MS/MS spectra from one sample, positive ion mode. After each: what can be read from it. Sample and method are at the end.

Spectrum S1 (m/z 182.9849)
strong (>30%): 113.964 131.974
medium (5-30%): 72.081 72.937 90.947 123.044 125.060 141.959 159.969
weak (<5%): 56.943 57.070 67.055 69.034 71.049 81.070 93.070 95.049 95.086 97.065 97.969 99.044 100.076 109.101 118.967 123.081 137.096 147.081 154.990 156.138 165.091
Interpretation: Reads as inorganic or metal-containing ion. Confidence 0.80. Retention time: 187 s.

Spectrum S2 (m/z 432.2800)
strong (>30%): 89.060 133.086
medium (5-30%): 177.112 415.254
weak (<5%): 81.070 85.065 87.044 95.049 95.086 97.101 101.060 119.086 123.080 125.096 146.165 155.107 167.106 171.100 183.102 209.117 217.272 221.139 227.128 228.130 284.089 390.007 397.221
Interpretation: [M+NH4]+ of C18H38O10, probably Nonaethylene glycol, OCCOCCOCCOCCOCCOCCOCCOCCOCCO. Likely class: Organooxygen compounds. Confidence 0.85. Retention time: 188 s.
Peak formulas, by exact mass: 89.060 = C4H9O2+ | 119.086 = C9H11+ | 177.112 = C8H17O4+ | 227.128 = C12H19O4+ | 415.254 = C18H39O10+ (NH3 lost)
Candidates for C18H38O10 [M+NH4]+, with the chance of each: Nonaethylene glycol, OCCOCCOCCOCCOCCOCCOCCOCCOCCO, p=85% | none of these, p=15%

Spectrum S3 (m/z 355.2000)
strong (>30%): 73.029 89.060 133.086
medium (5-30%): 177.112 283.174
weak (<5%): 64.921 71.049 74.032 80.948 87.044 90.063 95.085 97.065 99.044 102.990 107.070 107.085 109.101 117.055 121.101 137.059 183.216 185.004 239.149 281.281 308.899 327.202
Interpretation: Small ions: 89.060 C4H9O2+, 73.029 C3H5O2+. Commonly read as 89.060 (polyethylene glycol unit), though other structures fit. Retention time: 189 s.

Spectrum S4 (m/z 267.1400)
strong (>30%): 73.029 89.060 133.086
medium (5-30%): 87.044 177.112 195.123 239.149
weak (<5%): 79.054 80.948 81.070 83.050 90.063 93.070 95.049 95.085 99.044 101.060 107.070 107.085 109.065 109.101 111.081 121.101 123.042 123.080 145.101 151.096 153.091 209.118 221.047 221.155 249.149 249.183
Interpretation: Small ions: 89.060 C4H9O2+, 87.044 C4H7O2+, 73.029 C3H5O2+. Commonly read as 89.060 (polyethylene glycol unit), though other structures fit. Retention time: 189 s.

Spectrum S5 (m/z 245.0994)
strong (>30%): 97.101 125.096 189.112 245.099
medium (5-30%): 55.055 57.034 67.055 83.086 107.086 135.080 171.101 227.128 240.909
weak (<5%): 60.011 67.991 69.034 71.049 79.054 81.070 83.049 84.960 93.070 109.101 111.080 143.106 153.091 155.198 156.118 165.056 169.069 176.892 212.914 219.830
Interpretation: Tentative composition C9H18NaO6+. This ion alone may not settle the call. Confidence 0.70. Retention time: 189 s.
Peak formulas, by exact mass: 55.055 = C4H7+ | 57.034 = C3H5O+ | 67.055 = C5H7+ | 69.034 = C4H5O+ | 79.054 = C6H7+ | 81.070 = C6H9+ | 83.086 = C6H11+ | 93.070 = C7H9+ | 97.101 = C7H13+ | 107.086 = C8H11+ | 125.096 = C8H13O+ | 153.091 = C9H13O2+ (H5NaO4 lost) | 171.101 = C9H15O3+ (H3NaO3 lost) | 245.099 = precursor

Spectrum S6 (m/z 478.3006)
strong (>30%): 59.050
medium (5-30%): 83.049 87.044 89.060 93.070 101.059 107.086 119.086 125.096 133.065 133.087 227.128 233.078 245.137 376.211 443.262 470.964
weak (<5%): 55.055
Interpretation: Tentative composition C23H44NO9+. The call may need more than this one scan. Confidence 0.57. Retention time: 190 s.
Peak formulas, by exact mass: 55.055 = C4H7+ | 59.050 = C3H7O+ | 83.049 = C5H7O+ | 87.044 = C4H7O2+ | 89.060 = C4H9O2+ | 93.070 = C7H9+ | 101.059 = C5H9O2+ | 107.086 = C8H11+ | 119.086 = C9H11+ | 125.096 = C8H13O+ | 133.065 = C9H9O+ | 227.128 = C12H19O4+ | 245.137 = C12H21O5+ | 376.211 = C21H30NO5+ | 443.262 = C23H39O8+ (H2O + NH3 lost)

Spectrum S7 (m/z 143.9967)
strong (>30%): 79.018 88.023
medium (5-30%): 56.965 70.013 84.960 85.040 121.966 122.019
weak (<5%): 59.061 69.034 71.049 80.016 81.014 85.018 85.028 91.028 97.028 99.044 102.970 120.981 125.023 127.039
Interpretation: Small ions: 79.018 C5H3O+. Retention time: 191 s.

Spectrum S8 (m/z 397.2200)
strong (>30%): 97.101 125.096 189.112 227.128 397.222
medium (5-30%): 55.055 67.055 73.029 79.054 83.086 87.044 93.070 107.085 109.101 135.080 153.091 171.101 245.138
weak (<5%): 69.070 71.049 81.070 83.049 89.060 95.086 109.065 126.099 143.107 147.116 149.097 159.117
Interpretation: C21H33O7+; most likely C21H32O7 as [M+H]+. No structure assigned. This ion alone may not settle the call. Confidence 0.85. Retention time: 193 s.
Peak formulas, by exact mass: 55.055 = C4H7+ | 67.055 = C5H7+ | 69.070 = C5H9+ | 71.049 = C4H7O+ | 73.029 = C3H5O2+ | 79.054 = C6H7+ | 81.070 = C6H9+ | 83.049 = C5H7O+ | 83.086 = C6H11+ | 87.044 = C4H7O2+ | 93.070 = C7H9+ | 95.086 = C7H11+ | 97.101 = C7H13+ | 107.085 = C8H11+ | 109.065 = C7H9O+ | 109.101 = C8H13+ | 125.096 = C8H13O+ | 135.080 = C9H11O+ | 143.107 = C8H15O2+ | 153.091 = C9H13O2+ | 171.101 = C9H15O3+ | 189.112 = C9H17O4+ | 227.128 = C12H19O4+ | 245.138 = C12H21O5+ | 397.222 = precursor

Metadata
Source given for the study: environmental samples
Acquired on: Q Exactive
Preparation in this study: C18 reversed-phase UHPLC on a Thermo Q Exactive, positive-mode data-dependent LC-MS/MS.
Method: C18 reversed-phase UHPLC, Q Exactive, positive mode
Study: EMP 500 Metabolomics
MassIVE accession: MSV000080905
